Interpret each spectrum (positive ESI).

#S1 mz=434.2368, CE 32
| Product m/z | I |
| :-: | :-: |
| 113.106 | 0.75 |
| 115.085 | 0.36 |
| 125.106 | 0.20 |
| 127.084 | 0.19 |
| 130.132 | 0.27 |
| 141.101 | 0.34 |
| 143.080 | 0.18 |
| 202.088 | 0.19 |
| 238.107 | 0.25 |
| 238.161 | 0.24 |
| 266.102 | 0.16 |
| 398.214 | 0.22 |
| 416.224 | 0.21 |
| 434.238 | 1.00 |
Precursor loses 2 H2O to 398.214. Low-mass fragments fit 143.080 C6H11N2O2+, 130.132 C6H16N3+, 125.106 C7H13N2+, 115.085 C5H11N2O+, 113.106 C6H13N2+. Retention 303 s.

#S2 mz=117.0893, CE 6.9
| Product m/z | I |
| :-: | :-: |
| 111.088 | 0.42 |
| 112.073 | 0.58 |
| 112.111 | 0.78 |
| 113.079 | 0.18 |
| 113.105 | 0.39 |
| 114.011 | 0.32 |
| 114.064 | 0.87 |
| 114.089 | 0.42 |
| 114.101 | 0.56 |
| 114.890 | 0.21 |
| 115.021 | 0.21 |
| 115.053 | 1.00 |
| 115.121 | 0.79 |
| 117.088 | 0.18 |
No confident match or formula. Retention 306 s.

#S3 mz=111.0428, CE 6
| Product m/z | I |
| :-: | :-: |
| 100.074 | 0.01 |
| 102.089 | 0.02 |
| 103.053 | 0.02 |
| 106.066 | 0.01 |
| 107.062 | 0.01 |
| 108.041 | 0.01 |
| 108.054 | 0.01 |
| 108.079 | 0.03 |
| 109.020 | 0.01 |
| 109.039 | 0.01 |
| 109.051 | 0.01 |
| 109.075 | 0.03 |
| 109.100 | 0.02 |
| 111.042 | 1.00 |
The ion is C6H7O2+. May be an in-source fragment. Retention 274 s.

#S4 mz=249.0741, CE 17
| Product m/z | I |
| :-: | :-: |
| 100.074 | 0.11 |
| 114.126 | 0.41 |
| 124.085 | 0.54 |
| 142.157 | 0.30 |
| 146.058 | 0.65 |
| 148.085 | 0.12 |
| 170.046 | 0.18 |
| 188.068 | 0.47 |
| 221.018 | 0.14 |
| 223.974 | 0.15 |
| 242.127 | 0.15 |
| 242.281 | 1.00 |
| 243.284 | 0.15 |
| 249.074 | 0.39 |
Low-mass fragments fit 124.085 C6H10N3+. Retention 274 s.

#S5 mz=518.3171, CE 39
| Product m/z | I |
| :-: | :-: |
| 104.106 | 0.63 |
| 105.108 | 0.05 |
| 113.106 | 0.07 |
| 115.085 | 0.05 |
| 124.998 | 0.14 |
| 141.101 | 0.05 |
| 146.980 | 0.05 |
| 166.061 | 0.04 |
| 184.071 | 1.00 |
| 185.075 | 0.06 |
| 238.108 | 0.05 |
The ion is C24H50NNaO7P+. Likely class: Glycerophospholipids. This scan alone may not settle the call. Confidence 0.98. Retention 277 s.
Peak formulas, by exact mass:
146.980 C2H5NaO4P+
104.106 C5H14NO+

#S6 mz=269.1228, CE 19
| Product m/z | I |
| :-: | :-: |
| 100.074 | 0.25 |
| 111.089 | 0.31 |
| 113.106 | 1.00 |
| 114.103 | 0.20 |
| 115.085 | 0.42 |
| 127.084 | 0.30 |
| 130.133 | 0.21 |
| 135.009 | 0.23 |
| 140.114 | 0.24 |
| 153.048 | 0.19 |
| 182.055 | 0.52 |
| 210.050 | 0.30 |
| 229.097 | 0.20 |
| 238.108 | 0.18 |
Ion formula probably C14H18N2NaO2+. This ion alone may not settle the call. Confidence 0.72. Retention 295 s.
Peak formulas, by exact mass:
210.050 C11H9NNaO2+ loss of C3H9N
182.055 C10H9NNaO+ loss of C4H9NO
115.085 C5H11N2O+ loss of C9H7NaO
113.106 C6H13N2+ loss of C8H5NaO2
111.089 C4H12N2Na+ loss of C10H6O2

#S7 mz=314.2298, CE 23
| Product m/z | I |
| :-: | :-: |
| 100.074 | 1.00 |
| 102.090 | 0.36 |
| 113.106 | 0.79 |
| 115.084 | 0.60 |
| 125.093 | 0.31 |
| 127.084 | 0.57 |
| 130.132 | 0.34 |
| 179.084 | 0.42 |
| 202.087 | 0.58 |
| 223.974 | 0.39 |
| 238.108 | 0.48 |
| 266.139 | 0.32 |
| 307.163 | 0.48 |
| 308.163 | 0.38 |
Low-mass fragments fit 130.132 C6H16N3+, 113.106 C6H13N2+. Retention 274 s.

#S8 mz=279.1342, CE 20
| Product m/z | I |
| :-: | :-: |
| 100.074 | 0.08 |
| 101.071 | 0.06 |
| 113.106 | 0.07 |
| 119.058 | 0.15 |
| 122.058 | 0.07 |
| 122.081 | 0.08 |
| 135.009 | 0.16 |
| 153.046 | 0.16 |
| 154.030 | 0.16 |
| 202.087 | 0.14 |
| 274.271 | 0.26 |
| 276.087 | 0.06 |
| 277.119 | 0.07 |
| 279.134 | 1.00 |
Low-mass fragments fit 113.106 C6H13N2+, 101.071 C4H9N2O+. Retention 268 s.

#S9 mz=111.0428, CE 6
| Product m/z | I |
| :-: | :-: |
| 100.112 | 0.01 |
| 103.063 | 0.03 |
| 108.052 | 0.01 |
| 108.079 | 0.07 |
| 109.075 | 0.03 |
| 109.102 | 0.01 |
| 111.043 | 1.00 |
Ion formula probably C6H7O2+. May be an in-source fragment. Retention 299 s.

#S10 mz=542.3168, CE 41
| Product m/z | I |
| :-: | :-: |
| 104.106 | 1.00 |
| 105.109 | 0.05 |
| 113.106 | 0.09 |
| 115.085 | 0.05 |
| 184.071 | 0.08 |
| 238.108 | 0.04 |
Tentatively the lipid LPC 18:2 (C26H50NO7P, [M+Na]+). This ion alone may not settle the call. Confidence 0.57. Retention 298 s.
Peak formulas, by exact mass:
104.106 C5H14NO+

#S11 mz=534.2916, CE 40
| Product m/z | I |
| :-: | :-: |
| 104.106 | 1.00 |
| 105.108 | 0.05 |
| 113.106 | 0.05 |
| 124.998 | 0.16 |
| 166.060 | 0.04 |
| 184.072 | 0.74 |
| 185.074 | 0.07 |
Tentatively the lipid LPC 16:0 (C24H50NO7P, [M+K]+). Confidence 0.54. Retention 297 s.
Peak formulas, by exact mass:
104.106 C5H14NO+

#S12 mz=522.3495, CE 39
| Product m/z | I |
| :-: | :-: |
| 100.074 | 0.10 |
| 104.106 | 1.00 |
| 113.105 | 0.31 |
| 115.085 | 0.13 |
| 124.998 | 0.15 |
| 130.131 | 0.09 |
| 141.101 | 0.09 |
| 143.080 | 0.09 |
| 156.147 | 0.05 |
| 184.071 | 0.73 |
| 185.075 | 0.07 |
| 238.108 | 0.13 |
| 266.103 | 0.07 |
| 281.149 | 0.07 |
Ion formula probably C26H53NO7P+. Likely class: Glycerophospholipids. Confidence 0.73. Retention 304 s.
Peak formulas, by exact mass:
281.149 C12H26O5P+
184.071 C5H15NO4P+
124.998 C2H6O4P+
104.106 C5H14NO+
100.074 C5H10NO+

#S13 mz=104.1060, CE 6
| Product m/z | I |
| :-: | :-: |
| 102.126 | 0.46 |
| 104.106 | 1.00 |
The ion is C5H14NO+. May be an in-source fragment. Retention 294 s.

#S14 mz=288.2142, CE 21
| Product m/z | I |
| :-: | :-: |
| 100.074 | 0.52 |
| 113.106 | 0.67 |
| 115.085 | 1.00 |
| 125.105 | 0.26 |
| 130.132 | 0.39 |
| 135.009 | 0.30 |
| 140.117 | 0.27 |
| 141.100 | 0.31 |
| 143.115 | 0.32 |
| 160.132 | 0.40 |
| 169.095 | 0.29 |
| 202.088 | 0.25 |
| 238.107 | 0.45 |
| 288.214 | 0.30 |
Ion formula probably C15H30NO4+. This scan alone may not settle the call. Some main peaks are unassigned, so the spectrum may be mixed. Retention 278 s.

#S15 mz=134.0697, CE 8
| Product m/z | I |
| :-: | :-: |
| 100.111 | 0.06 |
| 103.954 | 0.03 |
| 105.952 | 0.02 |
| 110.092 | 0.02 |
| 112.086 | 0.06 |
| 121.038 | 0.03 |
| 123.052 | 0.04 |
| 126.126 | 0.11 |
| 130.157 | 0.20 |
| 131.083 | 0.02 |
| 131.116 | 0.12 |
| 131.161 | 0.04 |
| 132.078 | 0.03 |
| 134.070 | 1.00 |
Unknown. Retention 269 s.

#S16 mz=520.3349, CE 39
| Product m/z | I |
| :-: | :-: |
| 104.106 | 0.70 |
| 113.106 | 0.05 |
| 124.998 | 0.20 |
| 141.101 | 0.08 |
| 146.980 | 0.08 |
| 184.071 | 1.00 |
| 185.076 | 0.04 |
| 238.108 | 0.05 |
C26H51NO7P+; most likely C26H50NO7P as [M+H]+. No structure assigned. Confidence 0.92. Retention 274 s.
Peak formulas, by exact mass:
184.071 C5H15NO4P+
124.998 C2H6O4P+
104.106 C5H14NO+

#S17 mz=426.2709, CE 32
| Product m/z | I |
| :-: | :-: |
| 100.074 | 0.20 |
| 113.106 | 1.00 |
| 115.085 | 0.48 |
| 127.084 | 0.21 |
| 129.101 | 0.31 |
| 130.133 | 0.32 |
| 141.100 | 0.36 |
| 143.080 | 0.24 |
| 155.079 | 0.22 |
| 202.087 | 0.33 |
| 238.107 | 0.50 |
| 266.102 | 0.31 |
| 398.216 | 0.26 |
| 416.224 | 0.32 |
Low-mass fragments fit 143.080 C6H11N2O2+, 130.133 C6H16N3+, 115.085 C5H11N2O+, 113.106 C6H13N2+. Retention 300 s.

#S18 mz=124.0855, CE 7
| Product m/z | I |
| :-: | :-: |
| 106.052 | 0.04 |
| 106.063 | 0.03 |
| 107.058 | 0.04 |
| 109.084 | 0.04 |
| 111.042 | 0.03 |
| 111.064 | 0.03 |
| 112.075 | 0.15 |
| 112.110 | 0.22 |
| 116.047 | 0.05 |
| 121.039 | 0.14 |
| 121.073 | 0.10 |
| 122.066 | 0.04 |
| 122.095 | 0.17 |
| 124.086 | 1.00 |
No confident match or formula. Retention 270 s.

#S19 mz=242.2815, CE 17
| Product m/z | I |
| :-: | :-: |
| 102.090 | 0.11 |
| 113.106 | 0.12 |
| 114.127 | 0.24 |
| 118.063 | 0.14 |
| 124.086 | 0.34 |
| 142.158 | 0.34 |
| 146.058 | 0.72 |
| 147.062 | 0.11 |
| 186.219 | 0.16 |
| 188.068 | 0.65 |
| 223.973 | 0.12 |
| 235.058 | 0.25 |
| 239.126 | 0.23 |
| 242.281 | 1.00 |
Ion formula probably C16H36N+. This scan alone may not settle the call. Some main peaks are unassigned, so the spectrum may be mixed. Retention 275 s.

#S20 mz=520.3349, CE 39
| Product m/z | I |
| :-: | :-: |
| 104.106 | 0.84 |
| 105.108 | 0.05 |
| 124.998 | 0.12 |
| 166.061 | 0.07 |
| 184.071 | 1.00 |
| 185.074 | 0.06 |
C26H51NO7P+; most likely C26H50NO7P as [M+H]+. No structure assigned. Likely class: Glycerophospholipids. Confidence 0.95. Retention 290 s.
Peak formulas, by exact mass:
184.071 C5H15NO4P+
166.061 C5H13NO3P+
124.998 C2H6O4P+
104.106 C5H14NO+

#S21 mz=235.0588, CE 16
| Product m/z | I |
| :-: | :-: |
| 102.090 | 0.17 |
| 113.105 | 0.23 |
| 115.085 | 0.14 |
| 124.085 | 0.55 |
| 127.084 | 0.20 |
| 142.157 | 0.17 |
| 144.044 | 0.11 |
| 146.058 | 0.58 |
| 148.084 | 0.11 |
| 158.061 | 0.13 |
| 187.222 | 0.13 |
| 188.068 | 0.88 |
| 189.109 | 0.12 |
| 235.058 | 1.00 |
Low-mass fragments fit 115.085 C5H11N2O+. Retention 273 s.

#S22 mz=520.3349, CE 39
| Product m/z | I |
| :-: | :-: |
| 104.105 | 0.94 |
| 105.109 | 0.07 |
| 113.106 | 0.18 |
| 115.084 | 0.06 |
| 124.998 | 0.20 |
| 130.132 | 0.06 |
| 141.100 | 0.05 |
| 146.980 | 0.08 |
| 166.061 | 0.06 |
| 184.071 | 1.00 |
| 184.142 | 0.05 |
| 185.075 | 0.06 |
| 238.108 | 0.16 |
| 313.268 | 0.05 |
Tentatively the lipid LPC 18:2 (C26H50NO7P, [M+H]+). This scan alone may not settle the call. Confidence 0.57. Retention 302 s.
Peak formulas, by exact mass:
184.071 C5H15NO4P+
166.061 C5H13NO3P+
104.105 C5H14NO+

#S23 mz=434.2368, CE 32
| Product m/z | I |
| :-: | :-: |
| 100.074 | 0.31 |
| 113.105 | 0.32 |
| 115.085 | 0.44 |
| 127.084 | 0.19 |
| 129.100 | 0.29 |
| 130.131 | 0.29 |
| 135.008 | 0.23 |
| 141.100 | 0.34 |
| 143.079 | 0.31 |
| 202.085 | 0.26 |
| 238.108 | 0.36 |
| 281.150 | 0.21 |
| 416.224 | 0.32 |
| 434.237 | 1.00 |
Low-mass fragments fit 143.079 C6H11N2O2+, 115.085 C5H11N2O+. Retention 292 s.

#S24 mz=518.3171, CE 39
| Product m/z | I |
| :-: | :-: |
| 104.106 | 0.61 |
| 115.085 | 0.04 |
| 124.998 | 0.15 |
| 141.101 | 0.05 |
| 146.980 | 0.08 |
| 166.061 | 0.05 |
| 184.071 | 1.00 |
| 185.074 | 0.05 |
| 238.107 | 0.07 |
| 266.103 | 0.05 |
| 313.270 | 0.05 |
The ion is C24H50NNaO7P+. Likely class: Glycerophospholipids. This scan alone may not settle the call. Confidence 0.98. Retention 269 s.
Peak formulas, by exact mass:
313.270 C19H37O3+
146.980 C2H5NaO4P+
104.106 C5H14NO+

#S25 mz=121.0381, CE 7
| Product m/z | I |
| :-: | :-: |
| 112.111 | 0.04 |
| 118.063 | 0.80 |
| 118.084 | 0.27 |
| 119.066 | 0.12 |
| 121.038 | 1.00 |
No confident match or formula. Retention 291 s.

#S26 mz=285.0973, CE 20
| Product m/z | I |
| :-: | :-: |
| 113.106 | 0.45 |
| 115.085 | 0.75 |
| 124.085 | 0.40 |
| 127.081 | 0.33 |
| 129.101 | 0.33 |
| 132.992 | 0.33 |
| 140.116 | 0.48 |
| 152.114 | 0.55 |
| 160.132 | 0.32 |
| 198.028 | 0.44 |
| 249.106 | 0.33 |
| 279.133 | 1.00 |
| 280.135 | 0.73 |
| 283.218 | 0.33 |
Ion formula probably C14H18KN2O2+. This ion alone may not settle the call. Some main peaks are unassigned, so the spectrum may be mixed. Retention 297 s.

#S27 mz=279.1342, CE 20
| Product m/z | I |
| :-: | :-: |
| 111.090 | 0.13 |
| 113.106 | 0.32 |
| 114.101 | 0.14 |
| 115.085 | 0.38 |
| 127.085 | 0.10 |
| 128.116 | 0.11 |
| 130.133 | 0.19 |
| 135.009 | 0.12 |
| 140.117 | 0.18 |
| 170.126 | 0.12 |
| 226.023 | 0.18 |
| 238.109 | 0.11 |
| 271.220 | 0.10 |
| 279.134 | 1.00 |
Low-mass fragments fit 115.085 C5H11N2O+, 114.101 C5H12N3+, 113.106 C6H13N2+, 111.090 C6H11N2+. Retention 300 s.

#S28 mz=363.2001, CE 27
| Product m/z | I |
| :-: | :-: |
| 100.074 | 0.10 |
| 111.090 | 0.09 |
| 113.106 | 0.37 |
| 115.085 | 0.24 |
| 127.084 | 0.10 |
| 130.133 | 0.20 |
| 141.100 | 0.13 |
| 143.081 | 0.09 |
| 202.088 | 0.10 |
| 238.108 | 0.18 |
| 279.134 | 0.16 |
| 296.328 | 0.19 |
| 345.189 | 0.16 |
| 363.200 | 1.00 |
Precursor loses H2O to 345.189. Low-mass fragments fit 130.133 C6H16N3+, 115.085 C5H11N2O+, 113.106 C6H13N2+, 111.090 C6H11N2+. Retention 298 s.

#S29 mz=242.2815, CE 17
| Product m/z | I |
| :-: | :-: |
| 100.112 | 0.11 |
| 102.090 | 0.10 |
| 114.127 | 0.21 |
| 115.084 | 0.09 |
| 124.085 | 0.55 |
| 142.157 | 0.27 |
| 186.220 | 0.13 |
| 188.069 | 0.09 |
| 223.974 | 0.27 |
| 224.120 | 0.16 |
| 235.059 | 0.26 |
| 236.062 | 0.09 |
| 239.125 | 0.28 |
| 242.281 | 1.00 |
Ion formula probably C16H36N+. Retention 265 s.

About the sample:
Organism or sample type: Homo sapiens
MS platform: Agilent 6550 QTOF
Method: HILIC positive mode
Material: follicular fluid
Sample: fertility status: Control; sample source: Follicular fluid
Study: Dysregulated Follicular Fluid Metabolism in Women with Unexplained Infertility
